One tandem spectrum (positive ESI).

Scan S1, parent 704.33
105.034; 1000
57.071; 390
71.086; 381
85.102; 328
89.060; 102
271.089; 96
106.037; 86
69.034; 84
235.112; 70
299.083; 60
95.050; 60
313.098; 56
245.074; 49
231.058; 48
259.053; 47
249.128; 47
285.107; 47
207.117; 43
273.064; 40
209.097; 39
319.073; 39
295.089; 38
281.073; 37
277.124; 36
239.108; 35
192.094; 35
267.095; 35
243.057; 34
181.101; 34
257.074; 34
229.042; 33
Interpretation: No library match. No confident formula. By mass alone: 95.050 C6H7O+, 89.060 C4H9O2+, 85.102 C6H13+. tR 415 s.

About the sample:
Species: Euphorbiaceae
Instrument: Q-Exactive Plus
Study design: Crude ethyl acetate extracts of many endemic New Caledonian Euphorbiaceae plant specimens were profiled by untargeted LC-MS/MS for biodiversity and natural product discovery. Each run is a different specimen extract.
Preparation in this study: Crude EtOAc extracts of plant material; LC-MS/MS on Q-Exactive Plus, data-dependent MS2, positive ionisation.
Method: Q-Exactive Plus, ddMS2, positive mode
Extract: ethyl acetate
Material: plant crude extract
Setting: New Caledonia
Study: New Caledonian Euphorbiaceae part2
MassIVE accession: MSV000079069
